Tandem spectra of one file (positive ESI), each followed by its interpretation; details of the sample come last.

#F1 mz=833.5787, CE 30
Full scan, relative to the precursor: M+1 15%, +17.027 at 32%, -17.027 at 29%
184.0731	999	C5H15NO4P+
185.0764	293
186.0776	166
124.9995	32
187.0810	21
Call: Tentative composition C47H82N2O8P+. Another ion of the same compound would help confirm this. Confidence 0.78. RT 8.4 min.

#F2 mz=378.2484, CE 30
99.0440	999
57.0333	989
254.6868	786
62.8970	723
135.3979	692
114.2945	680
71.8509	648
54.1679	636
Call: Tentative composition C18H36NO7+. Much of the strong signal is not assigned to this ion. The spectrum may be mixed. RT 8.3 min.

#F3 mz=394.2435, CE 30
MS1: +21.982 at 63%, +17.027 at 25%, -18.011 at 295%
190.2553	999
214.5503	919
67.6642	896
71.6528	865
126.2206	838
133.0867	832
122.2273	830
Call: Tentative composition C18H36NO8+. Another ion of the same compound would help confirm this. Much of the strong signal is not assigned to this ion. RT 8.3 min.

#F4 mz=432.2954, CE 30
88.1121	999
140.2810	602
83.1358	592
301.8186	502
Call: Tentative composition C22H42NO7+. This scan alone may not settle the call. Much of the strong signal is not assigned to this ion. The spectrum may be mixed. RT 8.5 min.

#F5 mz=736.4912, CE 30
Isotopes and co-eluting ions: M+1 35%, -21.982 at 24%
595.4705	999	C39H63O4+
339.2890	419	C21H39O3+
374.7910	340
Call: Tentative composition C41H71NO8P+. Likely class: Glycerophospholipids. Confidence 0.89. RT 8.4 min.

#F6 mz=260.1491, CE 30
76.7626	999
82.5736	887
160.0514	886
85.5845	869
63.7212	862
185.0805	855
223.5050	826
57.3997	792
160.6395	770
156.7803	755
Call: Tentative composition C12H22NO5+. This scan alone may not settle the call. Much of the strong signal is not assigned to this ion. RT 8.4 min.

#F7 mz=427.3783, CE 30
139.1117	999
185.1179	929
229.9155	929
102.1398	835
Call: Tentative composition C26H51O4+. The spectrum may be mixed. RT 8.3 min.

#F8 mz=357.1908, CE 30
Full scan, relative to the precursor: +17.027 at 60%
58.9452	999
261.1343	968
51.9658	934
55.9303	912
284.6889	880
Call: Tentative composition C18H29O7+. Another ion of the same compound would help confirm this. Much of the strong signal is not assigned to this ion. RT 8.5 min.

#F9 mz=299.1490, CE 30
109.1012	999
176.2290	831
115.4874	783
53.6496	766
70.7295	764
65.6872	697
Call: Tentative composition C15H23O6+. Another ion of the same compound would help confirm this. Much of the strong signal is not assigned to this ion. The spectrum may be mixed. RT 8.4 min.

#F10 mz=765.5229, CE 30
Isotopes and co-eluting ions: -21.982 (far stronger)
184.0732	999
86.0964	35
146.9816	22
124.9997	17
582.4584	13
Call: Composition C41H76NNaO8P+; not identified further. Likely class: Glycerophospholipids. The selected precursor is its M+1 isotope peak. Confidence 0.95. RT 8.4 min.

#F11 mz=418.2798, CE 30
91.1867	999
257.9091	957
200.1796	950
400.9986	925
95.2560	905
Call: Tentative composition C21H40NO7+. This scan alone may not settle the call. Much of the strong signal is not assigned to this ion. The spectrum may be mixed. RT 8.4 min.

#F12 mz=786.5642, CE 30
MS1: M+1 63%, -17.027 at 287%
184.0733	999	C5H15NO4P+
298.3635	119
629.7764	117
142.8386	103
296.9308	102
686.4937	100
142.9732	98	CH4O6P+
Call: Ion C43H81NO9P+, likely [M+H]+ of C43H80NO9P; structure open. Confidence 0.75. RT 8.4 min.

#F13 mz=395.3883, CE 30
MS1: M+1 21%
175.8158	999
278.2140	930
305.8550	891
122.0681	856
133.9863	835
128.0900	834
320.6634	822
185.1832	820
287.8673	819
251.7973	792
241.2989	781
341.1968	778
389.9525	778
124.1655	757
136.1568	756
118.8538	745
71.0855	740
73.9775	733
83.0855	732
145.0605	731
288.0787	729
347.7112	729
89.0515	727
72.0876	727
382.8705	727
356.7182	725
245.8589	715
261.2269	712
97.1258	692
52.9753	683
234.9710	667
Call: Composition C26H51O2+; not identified further. This scan alone may not settle the call. Much of the strong signal is not assigned to this ion. RT 8.3 min.

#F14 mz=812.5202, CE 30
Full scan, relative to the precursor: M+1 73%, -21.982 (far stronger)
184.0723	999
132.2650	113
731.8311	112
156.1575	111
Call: Composition C45H76NNaO8P+; not identified further. Likely class: Glycerophospholipids. Another ion of the same compound would help confirm this. Confidence 0.98. RT 8.4 min.

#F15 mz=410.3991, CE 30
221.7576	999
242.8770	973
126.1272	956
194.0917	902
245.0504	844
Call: Composition C26H52NO2+; not identified further. This scan alone may not settle the call. Much of the strong signal is not assigned to this ion. The spectrum may be mixed. RT 8.5 min.

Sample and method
Mass spectrometer: Thermo Orbitrap ID-X Tribrid
Method: positive mode lipidomics, C18
Run type: pooled QC
Sample: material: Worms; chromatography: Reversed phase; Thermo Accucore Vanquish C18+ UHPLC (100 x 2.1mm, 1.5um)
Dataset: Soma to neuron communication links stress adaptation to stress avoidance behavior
